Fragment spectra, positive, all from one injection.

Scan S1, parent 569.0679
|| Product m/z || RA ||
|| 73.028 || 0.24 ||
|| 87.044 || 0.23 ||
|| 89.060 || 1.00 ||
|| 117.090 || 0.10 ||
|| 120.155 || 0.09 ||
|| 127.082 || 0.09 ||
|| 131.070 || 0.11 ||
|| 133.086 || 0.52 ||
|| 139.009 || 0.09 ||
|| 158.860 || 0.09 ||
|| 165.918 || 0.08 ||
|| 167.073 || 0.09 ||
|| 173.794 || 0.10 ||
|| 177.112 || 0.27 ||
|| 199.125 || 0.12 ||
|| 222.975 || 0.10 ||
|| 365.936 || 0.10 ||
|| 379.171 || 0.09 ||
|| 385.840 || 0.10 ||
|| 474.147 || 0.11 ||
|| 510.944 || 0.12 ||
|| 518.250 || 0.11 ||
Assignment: Fragments with one fitting formula: 131.070 C6H11O3+, 89.060 C4H9O2+, 87.044 C4H7O2+, 73.028 C3H5O2+. Possible markers: 89.060 (polyethylene glycol unit). The spectrum may be mixed. RT 4.6 min. Energy setting: 35.

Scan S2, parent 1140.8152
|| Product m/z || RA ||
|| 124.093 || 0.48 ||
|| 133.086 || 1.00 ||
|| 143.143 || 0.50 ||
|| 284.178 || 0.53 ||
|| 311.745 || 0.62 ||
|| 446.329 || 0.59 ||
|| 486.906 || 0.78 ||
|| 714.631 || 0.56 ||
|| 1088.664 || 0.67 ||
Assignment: Best ion formula, uncertain: C56H118NO21+. A better scan would help confirm this. RT 4.6 min. Energy setting: 35.

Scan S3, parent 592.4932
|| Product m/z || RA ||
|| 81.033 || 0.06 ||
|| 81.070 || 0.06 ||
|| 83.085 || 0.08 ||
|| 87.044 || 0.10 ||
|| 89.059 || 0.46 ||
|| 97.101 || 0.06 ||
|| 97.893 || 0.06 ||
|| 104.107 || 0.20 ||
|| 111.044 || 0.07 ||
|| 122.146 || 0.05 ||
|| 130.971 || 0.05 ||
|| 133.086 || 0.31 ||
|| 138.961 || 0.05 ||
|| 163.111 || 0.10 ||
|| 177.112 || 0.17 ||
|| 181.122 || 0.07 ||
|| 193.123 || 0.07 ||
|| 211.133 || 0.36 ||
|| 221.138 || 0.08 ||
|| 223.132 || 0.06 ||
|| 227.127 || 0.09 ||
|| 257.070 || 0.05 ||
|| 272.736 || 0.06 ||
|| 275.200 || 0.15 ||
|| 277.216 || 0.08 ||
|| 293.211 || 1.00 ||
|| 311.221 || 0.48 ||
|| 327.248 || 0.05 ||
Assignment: Best ion formula, uncertain: C36H66NO5+. The spectrum may be mixed. RT 4.7 min. Energy setting: 35.
Assigned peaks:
  81.033 C5H5O+
  81.070 C6H9+
  83.085 C6H11+
  87.044 C4H7O2+
  97.101 C7H13+
  111.044 C6H7O2+
  163.111 C11H15O+
  181.122 C11H17O2+
  193.123 C12H17O2+
  211.133 C12H19O3+
  223.132 C13H19O3+
  227.127 C12H19O4+
  275.200 C18H27O2+
  277.216 C18H29O2+
  293.211 C18H29O3+
  311.221 C18H31O4+

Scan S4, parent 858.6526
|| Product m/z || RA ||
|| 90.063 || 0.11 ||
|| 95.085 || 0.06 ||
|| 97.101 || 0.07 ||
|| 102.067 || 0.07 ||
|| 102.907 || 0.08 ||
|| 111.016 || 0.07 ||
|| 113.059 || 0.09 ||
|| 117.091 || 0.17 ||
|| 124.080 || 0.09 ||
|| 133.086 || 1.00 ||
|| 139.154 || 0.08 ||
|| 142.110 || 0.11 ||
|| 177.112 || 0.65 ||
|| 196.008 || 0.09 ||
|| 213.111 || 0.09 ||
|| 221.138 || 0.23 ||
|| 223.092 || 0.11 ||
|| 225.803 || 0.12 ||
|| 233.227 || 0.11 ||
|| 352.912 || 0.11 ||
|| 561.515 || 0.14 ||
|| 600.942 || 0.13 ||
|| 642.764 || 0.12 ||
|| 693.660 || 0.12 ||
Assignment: Fragments with one fitting formula: 117.091 C6H13O2+, 97.101 C7H13+, 95.085 C7H11+. RT 4.7 min. Energy setting: 35.

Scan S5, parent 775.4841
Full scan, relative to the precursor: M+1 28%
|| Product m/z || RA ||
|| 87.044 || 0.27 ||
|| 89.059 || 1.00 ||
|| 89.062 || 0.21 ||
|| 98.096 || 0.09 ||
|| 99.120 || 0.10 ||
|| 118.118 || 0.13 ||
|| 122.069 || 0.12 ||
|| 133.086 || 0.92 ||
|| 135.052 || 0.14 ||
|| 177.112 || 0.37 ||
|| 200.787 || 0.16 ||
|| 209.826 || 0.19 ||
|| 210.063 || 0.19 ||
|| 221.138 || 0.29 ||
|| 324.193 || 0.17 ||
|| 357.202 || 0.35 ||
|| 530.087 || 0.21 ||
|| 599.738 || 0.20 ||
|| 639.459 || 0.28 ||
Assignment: Fragments with one fitting formula: 98.096 C6H12N+, 89.059 C4H9O2+, 87.044 C4H7O2+. Possible markers: 89.059 (polyethylene glycol unit). RT 4.7 min. Energy setting: 35.

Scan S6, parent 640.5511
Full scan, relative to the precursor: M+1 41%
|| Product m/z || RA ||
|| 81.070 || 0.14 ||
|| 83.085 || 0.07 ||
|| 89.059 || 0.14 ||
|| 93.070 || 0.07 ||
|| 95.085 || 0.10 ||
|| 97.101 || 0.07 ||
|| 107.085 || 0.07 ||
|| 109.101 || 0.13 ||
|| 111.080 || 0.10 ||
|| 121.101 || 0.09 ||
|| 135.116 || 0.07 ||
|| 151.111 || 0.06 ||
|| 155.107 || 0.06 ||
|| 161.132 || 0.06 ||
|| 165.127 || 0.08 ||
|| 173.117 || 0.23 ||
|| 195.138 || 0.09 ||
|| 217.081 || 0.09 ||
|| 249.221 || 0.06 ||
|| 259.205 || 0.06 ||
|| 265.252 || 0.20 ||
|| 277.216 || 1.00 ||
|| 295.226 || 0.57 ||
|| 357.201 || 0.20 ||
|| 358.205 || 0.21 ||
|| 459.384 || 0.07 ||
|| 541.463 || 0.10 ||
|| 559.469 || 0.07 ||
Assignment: Best ion formula, uncertain: C38H74NO6+. RT 4.8 min. Energy setting: 35.
Assigned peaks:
  81.070 C6H9+
  83.085 C6H11+
  93.070 C7H9+
  95.085 C7H11+
  97.101 C7H13+
  107.085 C8H11+
  109.101 C8H13+
  111.080 C7H11O+
  121.101 C9H13+
  135.116 C10H15+
  151.111 C10H15O+
  155.107 C9H15O2+
  161.132 C12H17+
  165.127 C11H17O+
  173.117 C9H17O3+
  195.138 C12H19O2+
  249.221 C17H29O+
  259.205 C18H27O+
  265.252 C18H33O+
  277.216 C18H29O2+
  295.226 C18H31O3+
  559.469 C36H63O4+ (loss of C2H11NO2)

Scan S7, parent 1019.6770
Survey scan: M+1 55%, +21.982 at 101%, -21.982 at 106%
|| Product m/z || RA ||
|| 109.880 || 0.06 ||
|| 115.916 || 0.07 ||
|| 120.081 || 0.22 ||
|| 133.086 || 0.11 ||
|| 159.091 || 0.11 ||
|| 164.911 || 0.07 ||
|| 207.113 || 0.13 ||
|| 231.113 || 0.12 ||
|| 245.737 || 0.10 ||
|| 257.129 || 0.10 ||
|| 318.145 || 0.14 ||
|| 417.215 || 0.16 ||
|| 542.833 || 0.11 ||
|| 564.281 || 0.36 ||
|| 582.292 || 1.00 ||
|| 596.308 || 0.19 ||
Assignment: Fragments with one fitting formula: 159.091 C10H11N2+, 120.081 C8H10N+. Possible markers: 120.081 (phenylalanine immonium). RT 4.8 min. Energy setting: 35.

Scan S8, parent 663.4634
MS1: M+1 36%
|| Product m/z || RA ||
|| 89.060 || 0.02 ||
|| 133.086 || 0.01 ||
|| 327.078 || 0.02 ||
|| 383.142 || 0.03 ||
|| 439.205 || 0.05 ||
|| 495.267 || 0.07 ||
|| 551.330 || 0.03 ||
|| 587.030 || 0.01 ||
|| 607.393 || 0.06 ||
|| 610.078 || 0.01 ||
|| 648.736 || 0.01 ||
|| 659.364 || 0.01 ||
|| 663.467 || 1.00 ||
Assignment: Fragments with one fitting formula: 89.060 C4H9O2+. Possible markers: 89.060 (polyethylene glycol unit). RT 4.8 min. Energy setting: 35.

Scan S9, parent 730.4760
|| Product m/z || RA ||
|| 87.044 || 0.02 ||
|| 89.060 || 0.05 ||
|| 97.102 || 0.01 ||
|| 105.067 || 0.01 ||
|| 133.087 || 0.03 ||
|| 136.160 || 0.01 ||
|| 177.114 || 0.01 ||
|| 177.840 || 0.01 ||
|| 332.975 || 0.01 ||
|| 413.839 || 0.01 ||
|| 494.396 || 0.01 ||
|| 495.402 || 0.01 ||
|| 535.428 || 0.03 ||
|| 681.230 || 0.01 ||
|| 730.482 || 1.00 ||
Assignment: Fragments with one fitting formula: 97.102 C7H13+, 87.044 C4H7O2+. The spectrum may be mixed. RT 4.8 min. Energy setting: 35.

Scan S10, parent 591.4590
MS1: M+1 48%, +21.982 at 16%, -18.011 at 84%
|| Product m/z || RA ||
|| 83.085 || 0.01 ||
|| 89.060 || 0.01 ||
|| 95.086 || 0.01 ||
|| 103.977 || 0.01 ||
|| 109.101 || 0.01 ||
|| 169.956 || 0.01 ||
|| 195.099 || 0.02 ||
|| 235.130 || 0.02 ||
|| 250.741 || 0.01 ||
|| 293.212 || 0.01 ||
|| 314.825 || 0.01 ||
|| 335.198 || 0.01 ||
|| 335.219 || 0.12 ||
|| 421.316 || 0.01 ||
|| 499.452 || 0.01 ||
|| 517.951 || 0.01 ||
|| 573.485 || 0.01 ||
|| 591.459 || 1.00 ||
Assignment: Best ion formula, uncertain: C34H64NaO6+. RT 4.8 min. Energy setting: 35.
Assigned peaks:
  83.085 C6H11+
  95.086 C7H11+
  109.101 C8H13+
  195.099 C9H16NaO3+
  235.130 C12H20NaO3+
  335.219 C18H32NaO4+
  591.459 C34H64NaO6+ (precursor)

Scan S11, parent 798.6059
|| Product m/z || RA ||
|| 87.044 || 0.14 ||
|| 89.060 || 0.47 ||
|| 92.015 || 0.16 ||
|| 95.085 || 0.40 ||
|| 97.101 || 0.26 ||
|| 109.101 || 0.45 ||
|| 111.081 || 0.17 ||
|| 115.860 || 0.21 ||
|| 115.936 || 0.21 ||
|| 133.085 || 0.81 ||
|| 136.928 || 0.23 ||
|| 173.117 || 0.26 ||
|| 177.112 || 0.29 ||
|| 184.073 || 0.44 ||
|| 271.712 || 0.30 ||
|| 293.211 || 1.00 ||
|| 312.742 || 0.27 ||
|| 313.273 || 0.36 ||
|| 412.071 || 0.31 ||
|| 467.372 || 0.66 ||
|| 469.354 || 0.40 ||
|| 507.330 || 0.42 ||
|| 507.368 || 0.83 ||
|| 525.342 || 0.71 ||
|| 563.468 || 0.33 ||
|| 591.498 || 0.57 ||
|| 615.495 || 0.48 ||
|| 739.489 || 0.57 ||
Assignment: Fragments with one fitting formula: 173.117 C9H17O3+, 111.081 C7H11O+, 109.101 C8H13+, 97.101 C7H13+, 95.085 C7H11+, 89.060 C4H9O2+, 87.044 C4H7O2+. Possible markers: 89.060 (polyethylene glycol unit). The spectrum may be mixed. RT 4.8 min. Energy setting: 35.

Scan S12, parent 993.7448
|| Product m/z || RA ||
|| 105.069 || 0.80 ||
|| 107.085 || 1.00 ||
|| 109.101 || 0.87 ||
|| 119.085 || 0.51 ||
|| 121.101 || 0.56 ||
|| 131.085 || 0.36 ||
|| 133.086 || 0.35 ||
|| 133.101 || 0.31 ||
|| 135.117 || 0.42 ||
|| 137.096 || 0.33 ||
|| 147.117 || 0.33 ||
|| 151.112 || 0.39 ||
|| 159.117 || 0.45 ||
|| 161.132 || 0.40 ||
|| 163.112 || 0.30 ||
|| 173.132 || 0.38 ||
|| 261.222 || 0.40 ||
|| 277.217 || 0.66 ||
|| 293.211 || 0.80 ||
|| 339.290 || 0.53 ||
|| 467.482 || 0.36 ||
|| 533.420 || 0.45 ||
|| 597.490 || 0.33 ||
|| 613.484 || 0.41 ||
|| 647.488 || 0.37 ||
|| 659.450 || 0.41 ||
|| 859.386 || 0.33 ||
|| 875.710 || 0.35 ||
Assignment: Fragments with one fitting formula: 173.132 C13H17+, 163.112 C11H15O+, 161.132 C12H17+, 159.117 C12H15+, 151.112 C10H15O+, 147.117 C11H15+, 137.096 C9H13O+, 135.117 C10H15+, 131.085 C10H11+, 121.101 C9H13+, 119.085 C9H11+, 109.101 C8H13+, 107.085 C8H11+, 105.069 C8H9+. RT 4.8 min. Energy setting: 35.

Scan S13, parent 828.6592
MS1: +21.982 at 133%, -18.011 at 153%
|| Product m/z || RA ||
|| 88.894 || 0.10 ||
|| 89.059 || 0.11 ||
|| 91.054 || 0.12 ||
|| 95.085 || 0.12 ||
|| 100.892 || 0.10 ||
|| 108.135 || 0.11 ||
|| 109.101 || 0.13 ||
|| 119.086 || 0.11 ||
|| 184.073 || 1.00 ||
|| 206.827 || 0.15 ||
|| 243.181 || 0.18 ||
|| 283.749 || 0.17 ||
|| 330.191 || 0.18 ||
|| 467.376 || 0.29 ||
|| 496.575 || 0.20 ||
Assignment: Fragments with one fitting formula: 119.086 C9H11+, 109.101 C8H13+, 95.085 C7H11+, 91.054 C7H7+, 89.059 C4H9O2+. RT 4.9 min. Energy setting: 35.

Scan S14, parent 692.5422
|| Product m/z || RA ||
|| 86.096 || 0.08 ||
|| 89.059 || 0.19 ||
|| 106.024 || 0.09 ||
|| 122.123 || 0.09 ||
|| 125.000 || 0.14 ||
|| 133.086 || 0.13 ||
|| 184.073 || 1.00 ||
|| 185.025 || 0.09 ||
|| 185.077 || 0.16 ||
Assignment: Fragments with one fitting formula: 89.059 C4H9O2+, 86.096 C5H12N+. Possible markers: 89.059 (polyethylene glycol unit). RT 4.9 min. Energy setting: 35.

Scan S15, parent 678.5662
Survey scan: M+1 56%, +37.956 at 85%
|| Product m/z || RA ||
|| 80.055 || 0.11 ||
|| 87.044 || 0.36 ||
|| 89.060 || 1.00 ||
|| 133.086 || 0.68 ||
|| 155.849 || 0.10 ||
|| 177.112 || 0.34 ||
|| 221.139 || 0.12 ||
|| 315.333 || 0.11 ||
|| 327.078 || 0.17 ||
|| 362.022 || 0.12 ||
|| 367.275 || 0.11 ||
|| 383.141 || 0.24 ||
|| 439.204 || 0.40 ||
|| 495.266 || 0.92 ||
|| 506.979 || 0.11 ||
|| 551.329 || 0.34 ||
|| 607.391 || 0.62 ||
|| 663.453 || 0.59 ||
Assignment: Ion formula C41H76NO6+; adduct and structure open. A better scan would help confirm this. Some main peaks are unassigned, so the spectrum may be mixed. RT 4.9 min. Energy setting: 35.

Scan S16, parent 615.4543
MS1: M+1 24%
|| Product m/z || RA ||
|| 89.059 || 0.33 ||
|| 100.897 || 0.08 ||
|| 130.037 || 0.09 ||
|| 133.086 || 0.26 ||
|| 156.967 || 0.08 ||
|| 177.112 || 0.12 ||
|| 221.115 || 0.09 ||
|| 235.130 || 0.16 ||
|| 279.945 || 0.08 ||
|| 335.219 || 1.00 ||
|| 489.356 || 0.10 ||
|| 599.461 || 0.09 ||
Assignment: Fragments with one fitting formula: 89.059 C4H9O2+. Possible markers: 89.059 (polyethylene glycol unit). RT 4.9 min. Energy setting: 35.

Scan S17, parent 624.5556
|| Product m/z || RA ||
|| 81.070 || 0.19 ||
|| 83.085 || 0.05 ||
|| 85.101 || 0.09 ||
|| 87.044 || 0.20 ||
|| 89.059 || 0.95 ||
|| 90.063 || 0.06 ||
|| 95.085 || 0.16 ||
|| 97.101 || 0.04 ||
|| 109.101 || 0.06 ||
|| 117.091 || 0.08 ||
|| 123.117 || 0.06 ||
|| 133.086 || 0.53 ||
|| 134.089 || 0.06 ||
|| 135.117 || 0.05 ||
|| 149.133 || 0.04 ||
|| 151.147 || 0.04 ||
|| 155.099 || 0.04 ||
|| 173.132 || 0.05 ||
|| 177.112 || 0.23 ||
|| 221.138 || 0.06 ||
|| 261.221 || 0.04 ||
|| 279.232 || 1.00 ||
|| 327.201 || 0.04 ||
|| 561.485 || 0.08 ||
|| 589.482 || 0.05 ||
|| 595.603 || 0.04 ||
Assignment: Best ion formula, uncertain: C38H74NO5+. This spectrum alone may not be enough to confirm it. The spectrum may be mixed. RT 4.9 min. Energy setting: 35.
Assigned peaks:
  81.070 C6H9+
  83.085 C6H11+
  85.101 C6H13+
  87.044 C4H7O2+
  95.085 C7H11+
  97.101 C7H13+
  109.101 C8H13+
  117.091 C6H13O2+
  123.117 C9H15+
  135.117 C10H15+
  149.133 C11H17+
  151.147 C11H19+
  173.132 C13H17+
  261.221 C18H29O+
  279.232 C18H31O2+
  561.485 C36H65O4+ (loss of C2H9NO)

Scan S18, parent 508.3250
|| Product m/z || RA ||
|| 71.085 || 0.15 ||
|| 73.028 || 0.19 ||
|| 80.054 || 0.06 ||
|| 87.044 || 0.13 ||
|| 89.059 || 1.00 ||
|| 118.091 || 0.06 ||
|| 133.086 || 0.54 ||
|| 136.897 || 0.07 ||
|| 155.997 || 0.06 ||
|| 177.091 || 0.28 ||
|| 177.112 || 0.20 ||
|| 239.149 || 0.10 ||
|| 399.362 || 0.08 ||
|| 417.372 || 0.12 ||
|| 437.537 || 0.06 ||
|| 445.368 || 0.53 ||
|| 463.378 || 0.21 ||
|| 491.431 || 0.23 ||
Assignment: Fragments with one fitting formula: 89.059 C4H9O2+, 87.044 C4H7O2+, 73.028 C3H5O2+, 71.085 C5H11+. Possible markers: 89.059 (polyethylene glycol unit). The spectrum may be mixed. RT 5.0 min. Energy setting: 35.

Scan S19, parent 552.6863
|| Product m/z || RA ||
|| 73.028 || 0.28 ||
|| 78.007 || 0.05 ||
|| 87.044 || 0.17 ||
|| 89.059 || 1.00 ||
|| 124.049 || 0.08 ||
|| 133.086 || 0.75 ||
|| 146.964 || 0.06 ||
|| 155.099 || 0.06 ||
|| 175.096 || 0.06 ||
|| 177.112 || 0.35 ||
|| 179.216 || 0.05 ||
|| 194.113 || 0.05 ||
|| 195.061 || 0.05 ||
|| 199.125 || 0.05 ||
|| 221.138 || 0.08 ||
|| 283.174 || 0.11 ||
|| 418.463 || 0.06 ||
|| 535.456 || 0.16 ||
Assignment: Fragments with one fitting formula: 89.059 C4H9O2+, 87.044 C4H7O2+, 73.028 C3H5O2+. Possible markers: 89.059 (polyethylene glycol unit). The spectrum may be mixed. RT 5.0 min. Energy setting: 35.

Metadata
Instrument: Obitrap ID-X Tribrid
Run type: pooled QC
Method: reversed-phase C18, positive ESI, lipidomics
Sample: material: Bone
Project: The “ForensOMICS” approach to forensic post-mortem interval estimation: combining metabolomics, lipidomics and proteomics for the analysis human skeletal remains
